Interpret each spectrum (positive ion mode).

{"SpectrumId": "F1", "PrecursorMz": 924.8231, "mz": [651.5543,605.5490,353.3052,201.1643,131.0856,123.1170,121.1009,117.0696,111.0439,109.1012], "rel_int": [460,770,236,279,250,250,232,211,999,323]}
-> Fragments with one fitting formula: 131.0856 C10H11+, 123.1170 C9H15+, 121.1009 C9H13+, 117.0696 C9H9+, 111.0439 C6H7O2+, 109.1012 C8H13+. The spectrum may be mixed. RT 21.0 min. Collision energy 30.

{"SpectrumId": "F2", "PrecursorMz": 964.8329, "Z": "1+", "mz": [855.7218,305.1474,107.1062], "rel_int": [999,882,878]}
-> Best ion formula, uncertain: C62H110NO6+. Much of the strong signal is not assigned to this ion. RT 21.0 min. Collision energy 30.

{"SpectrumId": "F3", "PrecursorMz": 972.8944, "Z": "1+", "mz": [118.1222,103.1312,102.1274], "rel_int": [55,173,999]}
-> Best ion formula, uncertain: C62H118NO6+. A better scan would help confirm this. RT 21.0 min. Collision energy 30.

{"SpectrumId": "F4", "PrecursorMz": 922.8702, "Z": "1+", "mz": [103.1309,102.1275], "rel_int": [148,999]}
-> Best ion formula, uncertain: C58H114NO6+. What was isolated is the M+2 isotope of that ion. RT 21.0 min. Collision energy 30.

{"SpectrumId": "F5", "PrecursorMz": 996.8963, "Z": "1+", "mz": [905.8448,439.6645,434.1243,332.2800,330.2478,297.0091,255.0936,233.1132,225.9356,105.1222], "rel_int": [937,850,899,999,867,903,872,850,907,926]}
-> Best ion formula, uncertain: C64H118NO6+. Much of the strong signal is not assigned to this ion. RT 21.0 min. Collision energy 30.

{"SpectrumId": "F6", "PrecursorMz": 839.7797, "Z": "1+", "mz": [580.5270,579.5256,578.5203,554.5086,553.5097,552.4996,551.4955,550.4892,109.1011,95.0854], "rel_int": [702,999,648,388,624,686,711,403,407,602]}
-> Ion formula C51H103N2O6+; adduct and structure open. Another ion of the same compound would help confirm this. RT 21.0 min. Collision energy 30.

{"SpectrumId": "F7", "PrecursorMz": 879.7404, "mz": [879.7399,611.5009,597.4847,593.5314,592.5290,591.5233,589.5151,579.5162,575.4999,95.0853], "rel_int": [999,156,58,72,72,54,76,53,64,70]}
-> Ion C55H100NaO6+, likely [M+Na]+ of C55H100O6; structure open. Class: Glycerolipids. RT 21.0 min. Collision energy 30.
Fragment ions: 879.7399 = C55H100NaO6+ precursor; 597.4847 = C37H66NaO4+; 589.5151 = C36H70NaO4+; 575.4999 = C35H68NaO4+; 95.0853 = C7H11+

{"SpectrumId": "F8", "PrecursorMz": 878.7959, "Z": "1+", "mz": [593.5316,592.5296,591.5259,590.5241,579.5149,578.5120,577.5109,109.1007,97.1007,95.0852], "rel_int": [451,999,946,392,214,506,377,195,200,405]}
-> Fragments with one fitting formula: 109.1007 C8H13+, 97.1007 C7H13+, 95.0852 C7H11+. RT 21.0 min. Collision energy 30.

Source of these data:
Sample origin: Caenorhabditis elegans
Instrument: Thermo Orbitrap ID-X Tribrid
Method: positive mode lipidomics, C18
Medium: NGM plates with OP50, 51 mM NaCl
Time: day 1 adult
Genotype: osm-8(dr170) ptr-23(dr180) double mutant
Material: whole worms (day 1 adults)
Sample: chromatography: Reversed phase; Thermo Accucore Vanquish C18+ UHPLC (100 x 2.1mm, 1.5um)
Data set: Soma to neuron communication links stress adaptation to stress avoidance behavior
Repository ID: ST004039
